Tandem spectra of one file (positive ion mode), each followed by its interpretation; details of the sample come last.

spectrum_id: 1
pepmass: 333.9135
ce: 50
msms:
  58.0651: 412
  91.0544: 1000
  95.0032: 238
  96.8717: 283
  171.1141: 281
Not annotated. The spectrum may be mixed. It comes off at 901 s.

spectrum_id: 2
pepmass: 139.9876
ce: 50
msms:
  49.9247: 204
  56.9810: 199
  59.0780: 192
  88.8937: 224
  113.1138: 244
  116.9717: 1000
Likely inorganic or metal-containing ion. (p = 0.65). It comes off at 905 s.

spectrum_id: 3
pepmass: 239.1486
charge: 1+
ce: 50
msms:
  64.0039: 258
  64.9948: 251
  84.9251: 246
  89.0598: 1000  # C4H9O2+
  133.0864: 455  # C6H13O3+
C10H23O6+; most likely C10H22O6 as [M+H]+. No structure assigned. (p = 0.89). It comes off at 898 s.
Candidates for C10H22O6 [M+H]+, with the chance of each: pentaethylene glycol, OCCOCCOCCOCCOCCO 0.38 | none of these 0.62

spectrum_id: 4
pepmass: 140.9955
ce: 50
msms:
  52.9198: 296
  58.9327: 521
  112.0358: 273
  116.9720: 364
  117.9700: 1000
Likely inorganic or metal-containing ion. (p = 0.65) The spectrum may be mixed. It comes off at 900 s.

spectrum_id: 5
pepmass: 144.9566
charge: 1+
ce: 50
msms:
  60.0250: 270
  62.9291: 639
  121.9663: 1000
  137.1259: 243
Likely inorganic or metal-containing ion. (p = 0.65). It comes off at 899 s.

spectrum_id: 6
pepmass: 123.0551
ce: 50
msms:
  76.0944: 144
  80.0496: 197  # C5H6N+
  96.0444: 57  # C5H6NO+
  123.0552: 1000  # C6H7N2O+ precursor
C6H7N2O+; most likely C6H6N2O as [M+H]+. No structure assigned. (p = 0.73). It comes off at 899 s.
Candidates for C6H6N2O [M+H]+, with the chance of each: Nicotinamide, NC(=O)c1cccnc1 0.32 | Isonicotinamide, NC(=O)c1ccncc1 0.09 | none of these 0.59

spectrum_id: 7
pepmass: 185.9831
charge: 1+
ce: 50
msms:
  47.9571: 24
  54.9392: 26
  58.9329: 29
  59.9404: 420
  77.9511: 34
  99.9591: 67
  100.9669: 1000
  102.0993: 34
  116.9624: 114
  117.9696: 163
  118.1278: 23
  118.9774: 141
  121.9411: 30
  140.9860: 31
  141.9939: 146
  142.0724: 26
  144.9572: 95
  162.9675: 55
Likely inorganic or metal-containing ion. (p = 0.80). It comes off at 902 s.

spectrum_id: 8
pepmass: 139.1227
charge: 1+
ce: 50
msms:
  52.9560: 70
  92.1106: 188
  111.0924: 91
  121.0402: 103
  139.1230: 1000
Ion formula C8H15N2+; adduct and structure open. A better scan would help confirm this. It comes off at 903 s.

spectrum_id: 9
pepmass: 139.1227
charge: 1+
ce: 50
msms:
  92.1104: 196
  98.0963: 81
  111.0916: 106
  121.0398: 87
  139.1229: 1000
Ion formula C8H15N2+; adduct and structure open. It comes off at 897 s.

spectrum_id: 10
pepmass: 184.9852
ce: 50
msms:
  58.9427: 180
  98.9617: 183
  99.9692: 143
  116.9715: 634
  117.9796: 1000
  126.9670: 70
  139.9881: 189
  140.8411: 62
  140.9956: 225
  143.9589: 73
Likely inorganic or metal-containing ion. (p = 0.80). It comes off at 905 s.

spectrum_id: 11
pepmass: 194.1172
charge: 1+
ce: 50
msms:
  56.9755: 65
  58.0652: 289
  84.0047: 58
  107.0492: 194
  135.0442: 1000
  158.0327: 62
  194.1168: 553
Precursor loses C3H9N to 135.0442. It comes off at 905 s.

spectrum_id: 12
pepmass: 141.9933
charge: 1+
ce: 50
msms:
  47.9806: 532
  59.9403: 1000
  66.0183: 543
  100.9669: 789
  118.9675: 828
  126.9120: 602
Likely inorganic or metal-containing ion. A better scan would help confirm this. (p = 0.78) The spectrum may be mixed. It comes off at 902 s.

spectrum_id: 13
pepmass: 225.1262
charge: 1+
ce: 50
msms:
  58.0652: 1000  # C3H8N+
  77.9386: 428
  167.9982: 460
  168.0685: 831  # C5H14NO3S+
  225.1255: 482  # C8H21N2O3S+ precursor
Best ion formula, uncertain: C8H21N2O3S+. (p = 0.70). It comes off at 903 s.

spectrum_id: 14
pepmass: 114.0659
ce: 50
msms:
  43.0178: 99  # C2H3O+
  44.0494: 727  # C2H6N+
  68.0493: 151
  72.0808: 238
  81.9608: 114
  86.0605: 118
  114.0661: 1000  # C4H8N3O+ precursor
[M+H]+ of C4H7N3O, probably Creatinine, CN1CC(=O)NC1=N. Class: Carboxylic acids and derivatives. (p = 0.84). It comes off at 903 s.
Candidates for C4H7N3O [M+H]+, with the chance of each: Creatinine, CN1CC(=O)NC1=N 0.84 | none of these 0.16

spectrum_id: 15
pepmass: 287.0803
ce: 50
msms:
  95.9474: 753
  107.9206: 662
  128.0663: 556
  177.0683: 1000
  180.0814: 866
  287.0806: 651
Best ion formula, uncertain: C9H21O6P2+. A better scan would help confirm this. It comes off at 906 s.

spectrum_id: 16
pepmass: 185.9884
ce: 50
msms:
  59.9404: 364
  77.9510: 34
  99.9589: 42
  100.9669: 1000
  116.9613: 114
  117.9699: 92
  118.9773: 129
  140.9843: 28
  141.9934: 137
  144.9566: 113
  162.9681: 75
Likely inorganic or metal-containing ion. (p = 0.80) The spectrum may be mixed. It comes off at 905 s.

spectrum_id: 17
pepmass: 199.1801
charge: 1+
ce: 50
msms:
  46.9202: 161
  74.0965: 1000  # C4H12N+
  100.0755: 323  # C5H10NO+
  171.8035: 188
C11H23N2O+; most likely C11H22N2O as [M+H]+. No structure assigned. (p = 0.88). It comes off at 904 s.
Candidates for C11H22N2O [M+H]+, with the chance of each: 3-cyclohexyl-1,1-diethylurea, CCN(CC)C(=O)NC1CCCCC1 0.26 | none of these 0.74

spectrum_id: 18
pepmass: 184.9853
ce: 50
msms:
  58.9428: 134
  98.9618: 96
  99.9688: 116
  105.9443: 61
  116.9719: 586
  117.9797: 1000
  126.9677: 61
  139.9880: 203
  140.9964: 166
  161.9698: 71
Likely inorganic or metal-containing ion. (p = 0.80). It comes off at 900 s.

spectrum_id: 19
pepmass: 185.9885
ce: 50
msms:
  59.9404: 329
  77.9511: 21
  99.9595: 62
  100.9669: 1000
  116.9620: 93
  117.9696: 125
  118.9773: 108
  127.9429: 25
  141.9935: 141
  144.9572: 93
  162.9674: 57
Likely inorganic or metal-containing ion. (p = 0.80) The spectrum may be mixed. It comes off at 899 s.

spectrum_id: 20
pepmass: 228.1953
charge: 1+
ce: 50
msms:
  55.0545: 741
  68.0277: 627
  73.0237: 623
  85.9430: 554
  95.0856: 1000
Ion formula C13H26NO2+; adduct and structure open. Some main peaks are unassigned, so the spectrum may be mixed. It comes off at 903 s.

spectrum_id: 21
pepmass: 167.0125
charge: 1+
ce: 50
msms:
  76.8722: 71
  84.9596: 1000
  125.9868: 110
Likely inorganic or metal-containing ion. A better scan would help confirm this. (p = 0.78). It comes off at 902 s.

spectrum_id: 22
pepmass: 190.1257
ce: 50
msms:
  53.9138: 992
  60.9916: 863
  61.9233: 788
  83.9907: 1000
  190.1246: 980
Ion formula C9H20NOS+; adduct and structure open. A better scan would help confirm this. Some main peaks are unassigned, so the spectrum may be mixed. It comes off at 899 s.

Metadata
Acquired on: Thermo Orbitrap Exploris 240
Sample: run type: blank
Project: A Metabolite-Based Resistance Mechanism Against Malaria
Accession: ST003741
